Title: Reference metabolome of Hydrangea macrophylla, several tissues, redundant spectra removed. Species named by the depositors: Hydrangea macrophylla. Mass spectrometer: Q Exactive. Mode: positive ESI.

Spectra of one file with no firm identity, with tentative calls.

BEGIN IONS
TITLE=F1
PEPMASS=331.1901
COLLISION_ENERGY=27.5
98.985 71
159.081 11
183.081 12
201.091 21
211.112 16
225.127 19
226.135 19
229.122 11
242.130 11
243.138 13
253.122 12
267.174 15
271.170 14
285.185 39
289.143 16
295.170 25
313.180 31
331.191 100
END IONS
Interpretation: Composition C20H27O4+; not identified further. Confidence 1.00.
Annotated peaks: 159.081 C11H11O+; 183.081 C13H11O+; 201.091 C13H13O2+; 211.112 C15H15O+; 225.127 C16H17O+; 226.135 C16H18O+•; 229.122 C15H17O2+; 242.130 C16H18O2+•; 243.138 C16H19O2+; 253.122 C17H17O2+; 267.174 C19H23O+; 271.170 C18H23O2+; 285.185 C19H25O2+; 289.143 C17H21O4+; 295.170 C20H23O2+; 313.180 C20H25O3+; 331.191 C20H27O4+ (precursor)

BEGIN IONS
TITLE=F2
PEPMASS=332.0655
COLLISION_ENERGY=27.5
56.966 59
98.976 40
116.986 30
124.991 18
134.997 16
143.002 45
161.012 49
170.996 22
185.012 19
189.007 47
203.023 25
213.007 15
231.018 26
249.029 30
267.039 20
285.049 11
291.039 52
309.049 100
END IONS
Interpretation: Reads as calcium adduct ion (CaC11H18NO8+). Confidence 0.76.

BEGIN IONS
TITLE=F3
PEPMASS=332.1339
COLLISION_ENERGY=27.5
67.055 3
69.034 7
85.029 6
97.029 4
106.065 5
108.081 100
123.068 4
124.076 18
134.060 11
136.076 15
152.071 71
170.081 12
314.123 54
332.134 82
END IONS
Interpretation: Tentatively Pyridoxine + O-Hex, Cc1ncc(COC2OC(CO)C(O)C(O)C2O)c(CO)c1O or a related isomer (C14H21NO8, [M+H]+). Likely class: Pyridines and derivatives. Confidence 0.68.
Annotated peaks: 69.034 C4H5O+; 85.029 C4H5O2+; 106.065 C7H8N+; 108.081 C7H10N+; 124.076 C7H10NO+; 134.060 C8H8NO+; 136.076 C8H10NO+; 152.071 C8H10NO2+; 170.081 C8H12NO3+; 314.123 C14H20NO7+; 332.134 C14H22NO8+ (precursor)
Structure candidates for C14H21NO8 [M+H]+, most likely first: Pyridoxine + O-Hex, Cc1ncc(COC2OC(CO)C(O)C(O)C2O)c(CO)c1O: 24%; Cc1ncc(COCC2OC(O)C(O)C(O)C2O)c(CO)c1O: 6%; Cc1ncc(COC2(CO)OC(CO)C(O)C2O)c(CO)c1O: 4%; other: 66%

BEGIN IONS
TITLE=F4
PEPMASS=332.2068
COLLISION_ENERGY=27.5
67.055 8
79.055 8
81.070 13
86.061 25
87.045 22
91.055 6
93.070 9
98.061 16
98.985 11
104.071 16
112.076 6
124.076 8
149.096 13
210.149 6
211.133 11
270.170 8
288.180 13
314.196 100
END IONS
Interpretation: Ion C16H30NO6+, likely [M+H]+ of C16H29NO6; structure open.

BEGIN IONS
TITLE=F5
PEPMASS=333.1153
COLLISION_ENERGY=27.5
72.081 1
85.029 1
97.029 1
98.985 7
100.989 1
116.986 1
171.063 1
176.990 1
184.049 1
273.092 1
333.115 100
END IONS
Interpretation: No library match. Formula candidates: C12H22NaO9+ 0.16. Losses from the precursor: C6H10O5 to 171.063. Small ions: 97.029 C5H5O2+, 72.081 C4H10N+.

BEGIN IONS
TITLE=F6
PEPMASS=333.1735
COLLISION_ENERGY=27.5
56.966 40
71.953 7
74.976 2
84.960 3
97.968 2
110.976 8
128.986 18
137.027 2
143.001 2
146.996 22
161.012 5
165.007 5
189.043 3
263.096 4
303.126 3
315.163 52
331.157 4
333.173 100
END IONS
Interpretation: Reads as calcium adduct ion (CaC18H29O3+). Confidence 0.52.

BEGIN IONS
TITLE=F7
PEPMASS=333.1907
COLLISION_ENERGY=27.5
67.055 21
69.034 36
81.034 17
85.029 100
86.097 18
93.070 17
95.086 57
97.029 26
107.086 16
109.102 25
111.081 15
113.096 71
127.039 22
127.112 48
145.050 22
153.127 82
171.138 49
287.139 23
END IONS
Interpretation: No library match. No formula scored well. Losses from the precursor: C6H10O5 to 171.138, C6H12O6 to 153.127. Small ions: 171.138 C10H19O2+, 153.127 C10H17O+, 127.112 C8H15O+, 127.039 C6H7O3+, 113.096 C7H13O+, 111.081 C7H11O+, 109.102 C8H13+, 107.086 C8H11+, 97.029 C5H5O2+, 95.086 C7H11+, 93.070 C7H9+, 86.097 C5H12N+. Often a marker: 86.097 (leucine or isoleucine immonium); isomers are possible.

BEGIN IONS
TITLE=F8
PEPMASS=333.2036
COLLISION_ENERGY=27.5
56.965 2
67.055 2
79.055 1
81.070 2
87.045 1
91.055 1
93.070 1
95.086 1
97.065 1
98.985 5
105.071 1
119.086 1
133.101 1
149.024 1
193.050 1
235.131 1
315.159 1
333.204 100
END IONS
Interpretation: Tentative composition C18H30NaO4+. Confidence 0.79.
Annotated peaks: 67.055 C5H7+; 79.055 C6H7+; 81.070 C6H9+; 87.045 C4H7O2+; 91.055 C7H7+; 93.070 C7H9+; 95.086 C7H11+; 97.065 C6H9O+; 105.071 C8H9+; 119.086 C9H11+; 133.101 C10H13+; 235.131 C12H20NaO3+; 333.204 C18H30NaO4+ (precursor)

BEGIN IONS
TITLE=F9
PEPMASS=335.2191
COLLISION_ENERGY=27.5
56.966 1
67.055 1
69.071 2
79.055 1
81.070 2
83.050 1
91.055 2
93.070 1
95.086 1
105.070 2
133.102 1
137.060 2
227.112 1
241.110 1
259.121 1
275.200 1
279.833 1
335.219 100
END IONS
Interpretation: Ion C18H32NaO4+, likely [M+Na]+ of C18H32O4; structure open. Confidence 0.90.
Annotated peaks: 67.055 C5H7+; 69.071 C5H9+; 79.055 C6H7+; 81.070 C6H9+; 83.050 C5H7O+; 91.055 C7H7+; 93.070 C7H9+; 95.086 C7H11+; 105.070 C8H9+; 133.102 C10H13+; 137.060 C8H9O2+; 335.219 C18H32NaO4+ (precursor)

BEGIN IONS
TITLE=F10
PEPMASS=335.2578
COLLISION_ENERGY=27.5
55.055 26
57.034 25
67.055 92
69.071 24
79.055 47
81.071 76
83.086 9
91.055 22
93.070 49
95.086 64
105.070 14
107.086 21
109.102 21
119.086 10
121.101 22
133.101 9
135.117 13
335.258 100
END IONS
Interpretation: Tentatively the lipid MG 18:3 (C21H36O4, [M+H-H2O]+). Confidence 0.60.
Annotated peaks: 55.055 C4H7+; 57.034 C3H5O+; 67.055 C5H7+; 69.071 C5H9+; 79.055 C6H7+; 81.071 C6H9+; 83.086 C6H11+; 91.055 C7H7+; 93.070 C7H9+; 95.086 C7H11+; 105.070 C8H9+; 107.086 C8H11+; 109.102 C8H13+; 119.086 C9H11+; 121.101 C9H13+; 133.101 C10H13+; 135.117 C10H15+; 335.258 C21H35O3+ (precursor)

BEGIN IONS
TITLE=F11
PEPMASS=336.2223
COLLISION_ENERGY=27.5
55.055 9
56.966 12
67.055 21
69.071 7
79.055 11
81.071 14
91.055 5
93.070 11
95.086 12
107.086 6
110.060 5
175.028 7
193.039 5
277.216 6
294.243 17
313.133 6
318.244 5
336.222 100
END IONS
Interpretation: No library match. No formula scored well. Small ions: 110.060 C6H8NO+, 107.086 C8H11+, 95.086 C7H11+, 93.070 C7H9+, 91.055 C7H7+. Often a marker: 91.055 (benzyl or tropylium); isomers are possible.

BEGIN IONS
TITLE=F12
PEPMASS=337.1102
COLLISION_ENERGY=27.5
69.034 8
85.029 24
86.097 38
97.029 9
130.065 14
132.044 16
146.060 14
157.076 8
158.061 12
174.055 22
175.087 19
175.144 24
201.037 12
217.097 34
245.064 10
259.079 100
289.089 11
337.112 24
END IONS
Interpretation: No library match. No formula scored well. Small ions: 157.076 C10H9N2+, 130.065 C9H8N+, 97.029 C5H5O2+, 86.097 C5H12N+, 85.029 C4H5O2+. Often a marker: 86.097 (leucine or isoleucine immonium); isomers are possible.

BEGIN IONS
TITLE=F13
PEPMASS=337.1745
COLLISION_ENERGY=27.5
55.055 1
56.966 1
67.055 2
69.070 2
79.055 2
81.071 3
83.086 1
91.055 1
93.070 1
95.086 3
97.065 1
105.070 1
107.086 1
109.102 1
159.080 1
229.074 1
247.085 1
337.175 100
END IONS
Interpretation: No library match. No formula scored well. Small ions: 109.102 C8H13+, 107.086 C8H11+, 105.070 C8H9+, 97.065 C6H9O+, 95.086 C7H11+, 93.070 C7H9+, 91.055 C7H7+, 83.086 C6H11+, 81.071 C6H9+, 79.055 C6H7+, 69.070 C5H9+. Often a marker: 91.055 (benzyl or tropylium); isomers are possible.

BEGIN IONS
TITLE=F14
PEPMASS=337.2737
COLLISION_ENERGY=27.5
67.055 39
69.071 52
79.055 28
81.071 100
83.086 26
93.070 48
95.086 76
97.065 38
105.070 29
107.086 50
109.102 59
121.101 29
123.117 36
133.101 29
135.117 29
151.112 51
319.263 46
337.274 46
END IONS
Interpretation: Tentatively the lipid MG 18:2 (C21H38O4, [M+H-H2O]+). Confidence 0.67.
Annotated peaks: 67.055 C5H7+; 69.071 C5H9+; 79.055 C6H7+; 81.071 C6H9+; 83.086 C6H11+; 93.070 C7H9+; 95.086 C7H11+; 97.065 C6H9O+; 105.070 C8H9+; 107.086 C8H11+; 109.102 C8H13+; 121.101 C9H13+; 123.117 C9H15+; 133.101 C10H13+; 135.117 C10H15+; 151.112 C10H15O+; 337.274 C21H37O3+ (precursor)

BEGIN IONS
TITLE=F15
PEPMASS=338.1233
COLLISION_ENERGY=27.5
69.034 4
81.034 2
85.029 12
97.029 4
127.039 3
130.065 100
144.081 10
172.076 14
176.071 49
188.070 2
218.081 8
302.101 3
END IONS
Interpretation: Tentatively N-glucopyranosyl indole-3-acetic acid, O=C(O)Cc1cn(C2OC(CO)C(O)C(O)C2O)c2ccccc12 (C16H19NO7, [M+H]+). Confidence 0.67.
Annotated peaks: 85.029 C4H5O2+; 97.029 C5H5O2+; 130.065 C9H8N+; 144.081 C10H10N+; 172.076 C11H10NO+; 176.071 C10H10NO2+; 218.081 C12H12NO3+
Structure candidates for C16H19NO7 [M+H]+, most likely first: N-glucopyranosyl indole-3-acetic acid, O=C(O)Cc1cn(C2OC(CO)C(O)C(O)C2O)c2ccccc12: 67%; other: 33%

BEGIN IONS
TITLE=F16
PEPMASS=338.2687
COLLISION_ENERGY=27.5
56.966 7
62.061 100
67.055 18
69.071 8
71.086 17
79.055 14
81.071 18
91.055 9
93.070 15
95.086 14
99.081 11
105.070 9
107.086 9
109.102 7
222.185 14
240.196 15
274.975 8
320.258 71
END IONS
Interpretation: Probably NAE 18:3;O, C20H35NO3, as [M+H]+. Confidence 0.82.
Annotated peaks: 62.061 C2H8NO+; 67.055 C5H7+; 69.071 C5H9+; 71.086 C5H11+; 79.055 C6H7+; 81.071 C6H9+; 91.055 C7H7+; 93.070 C7H9+; 95.086 C7H11+; 99.081 C6H11O+; 105.070 C8H9+; 107.086 C8H11+; 109.102 C8H13+; 222.185 C14H24NO+; 240.196 C14H26NO2+; 320.258 C20H34NO2+

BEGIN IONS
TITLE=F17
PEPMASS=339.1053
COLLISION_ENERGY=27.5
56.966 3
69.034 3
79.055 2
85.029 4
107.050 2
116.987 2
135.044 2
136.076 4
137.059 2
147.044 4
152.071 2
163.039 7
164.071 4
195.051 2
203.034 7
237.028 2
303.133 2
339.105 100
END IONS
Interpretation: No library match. No formula scored well. Small ions: 152.071 C8H10NO2+, 136.076 C8H10NO+, 107.050 C7H7O+. Often a marker: 136.076 (tyrosine immonium); isomers are possible.

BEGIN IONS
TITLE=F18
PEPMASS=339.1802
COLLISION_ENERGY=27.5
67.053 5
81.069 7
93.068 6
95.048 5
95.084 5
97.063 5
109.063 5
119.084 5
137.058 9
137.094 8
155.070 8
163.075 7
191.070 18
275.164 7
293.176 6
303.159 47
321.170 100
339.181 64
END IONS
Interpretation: Ion C18H27O6+, likely [M+H]+ of C18H26O6; structure open. Confidence 0.85.
Annotated peaks: 155.070 C8H11O3+; 163.075 C10H11O2+; 191.070 C11H11O3+; 293.176 C17H25O4+; 303.159 C18H23O4+; 321.170 C18H25O5+; 339.181 C18H27O6+ (precursor)

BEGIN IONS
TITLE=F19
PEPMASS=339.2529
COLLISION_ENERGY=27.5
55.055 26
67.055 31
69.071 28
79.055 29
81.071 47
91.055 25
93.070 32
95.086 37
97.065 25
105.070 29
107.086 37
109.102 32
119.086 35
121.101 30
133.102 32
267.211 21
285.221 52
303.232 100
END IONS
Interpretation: Ion C20H35O4+, likely [M+H]+ of C20H34O4; structure open. Confidence 0.84.
Annotated peaks: 55.055 C4H7+; 67.055 C5H7+; 69.071 C5H9+; 79.055 C6H7+; 81.071 C6H9+; 91.055 C7H7+; 93.070 C7H9+; 95.086 C7H11+; 97.065 C6H9O+; 105.070 C8H9+; 107.086 C8H11+; 109.102 C8H13+; 119.086 C9H11+; 121.101 C9H13+; 133.102 C10H13+; 267.211 C20H27+; 285.221 C20H29O+; 303.232 C20H31O2+
Structure candidates for C20H34O4 [M+H]+, most likely first: 11-Deoxy-PGE1, CCCCCC(O)C=CC1CCC(=O)C1CCCCCCC(=O)O: 7%; aphidicolin, CC1(CO)C(O)CCC2(C)C1CCC1CC3CC12CCC3(O)CO: 4%; other: 89%

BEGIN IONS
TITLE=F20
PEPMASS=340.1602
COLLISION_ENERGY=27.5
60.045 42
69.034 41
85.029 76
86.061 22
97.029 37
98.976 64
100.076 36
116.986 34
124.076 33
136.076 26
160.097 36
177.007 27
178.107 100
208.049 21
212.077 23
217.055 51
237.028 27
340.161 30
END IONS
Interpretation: Tentative composition C13H26NO9+. Confidence 0.83.
Annotated peaks: 60.045 C2H6NO+; 69.034 C4H5O+; 85.029 C4H5O2+; 86.061 C4H8NO+; 97.029 C5H5O2+; 100.076 C5H10NO+; 124.076 C7H10NO+; 136.076 C8H10NO+; 160.097 C7H14NO3+; 178.107 C7H16NO4+; 212.077 C6H14NO7+; 340.161 C13H26NO9+ (precursor)
Structure candidates for C13H25NO9 [M+H]+, most likely first: NC1C(OC2OC(CO)C(O)C(O)C2O)CC(CO)C(O)C1O: 10%; OCCC1NC(CO)C(O)C1OC1OC(CO)C(O)C(O)C1O: 8%; CC(=O)OC(C)C(O)C(N)COC1OC(CO)C(O)C(O)C1O: 4%; CC1OC(COC2OC(CO)C(O)C(O)C2O)C(O)C(O)C1N: 4%; other: 74%

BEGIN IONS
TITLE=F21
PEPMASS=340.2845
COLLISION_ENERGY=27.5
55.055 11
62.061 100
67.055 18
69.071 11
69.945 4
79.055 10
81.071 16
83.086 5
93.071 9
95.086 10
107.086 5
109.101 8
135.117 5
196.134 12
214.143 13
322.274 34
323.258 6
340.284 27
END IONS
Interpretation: Ion C20H38NO3+, likely [M+H]+ of C20H37NO3; structure open. Confidence 0.89.
Annotated peaks: 55.055 C4H7+; 62.061 C2H8NO+; 67.055 C5H7+; 69.071 C5H9+; 79.055 C6H7+; 81.071 C6H9+; 83.086 C6H11+; 93.071 C7H9+; 95.086 C7H11+; 107.086 C8H11+; 109.101 C8H13+; 135.117 C10H15+; 196.134 C11H18NO2+; 214.143 C11H20NO3+; 322.274 C20H36NO2+; 340.284 C20H38NO3+ (precursor)

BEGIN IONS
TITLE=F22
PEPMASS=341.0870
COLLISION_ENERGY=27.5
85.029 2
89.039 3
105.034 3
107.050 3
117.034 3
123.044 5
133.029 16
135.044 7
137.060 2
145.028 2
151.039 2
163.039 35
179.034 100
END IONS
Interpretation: Tentatively Esculin, O=c1ccc2cc(OC3OC(CO)C(O)C(O)C3O)c(O)cc2o1 or a related isomer (C15H16O9, [M+H]+). Confidence 0.57.
Annotated peaks: 123.044 C7H7O2+; 133.029 C8H5O2+; 135.044 C8H7O2+; 163.039 C9H7O3+; 179.034 C9H7O4+
Structure candidates for C15H16O9 [M+H]+, most likely first: Esculin, O=c1ccc2cc(OC3OC(CO)C(O)C(O)C3O)c(O)cc2o1: 16%; Daphnin, O=c1ccc2ccc(OC3OC(CO)C(O)C(O)C3O)c(O)c2o1: 4%; other: 80%

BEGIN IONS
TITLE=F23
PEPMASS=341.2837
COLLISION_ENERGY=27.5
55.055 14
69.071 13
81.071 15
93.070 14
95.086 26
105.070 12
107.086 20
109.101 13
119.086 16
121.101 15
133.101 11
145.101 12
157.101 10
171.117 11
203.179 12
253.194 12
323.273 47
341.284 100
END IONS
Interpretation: Composition C24H37O+; not identified further. Likely class: Steroids and steroid derivatives. Confidence 1.00.
Annotated peaks: 55.055 C4H7+; 69.071 C5H9+; 81.071 C6H9+; 93.070 C7H9+; 95.086 C7H11+; 105.070 C8H9+; 107.086 C8H11+; 109.101 C8H13+; 119.086 C9H11+; 121.101 C9H13+; 133.101 C10H13+; 145.101 C11H13+; 157.101 C12H13+; 171.117 C13H15+; 203.179 C15H23+; 341.284 C24H37O+ (precursor)

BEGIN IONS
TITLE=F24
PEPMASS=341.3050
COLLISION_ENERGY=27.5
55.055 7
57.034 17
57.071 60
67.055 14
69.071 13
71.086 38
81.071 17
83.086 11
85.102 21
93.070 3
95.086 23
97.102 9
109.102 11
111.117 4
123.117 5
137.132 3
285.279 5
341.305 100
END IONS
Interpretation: Probably MG 18:0, C21H42O4, as [M+H-H2O]+. Confidence 0.81.
Annotated peaks: 55.055 C4H7+; 57.034 C3H5O+; 57.071 C4H9+; 67.055 C5H7+; 69.071 C5H9+; 71.086 C5H11+; 81.071 C6H9+; 83.086 C6H11+; 85.102 C6H13+; 93.070 C7H9+; 95.086 C7H11+; 97.102 C7H13+; 109.102 C8H13+; 111.117 C8H15+; 123.117 C9H15+; 137.132 C10H17+; 285.279 C18H37O2+; 341.305 C21H41O3+ (precursor)

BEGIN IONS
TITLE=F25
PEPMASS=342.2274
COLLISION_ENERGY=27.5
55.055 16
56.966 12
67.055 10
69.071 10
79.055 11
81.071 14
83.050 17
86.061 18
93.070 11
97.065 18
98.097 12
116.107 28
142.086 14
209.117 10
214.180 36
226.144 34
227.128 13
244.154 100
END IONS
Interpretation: Tentative composition C18H32NO5+. Confidence 0.89.
Annotated peaks: 55.055 C4H7+; 67.055 C5H7+; 69.071 C5H9+; 79.055 C6H7+; 81.071 C6H9+; 83.050 C5H7O+; 86.061 C4H8NO+; 93.070 C7H9+; 97.065 C6H9O+; 98.097 C6H12N+; 116.107 C6H14NO+; 142.086 C7H12NO2+; 209.117 C12H17O3+; 214.180 C12H24NO2+; 226.144 C12H20NO3+; 227.128 C12H19O4+; 244.154 C12H22NO4+
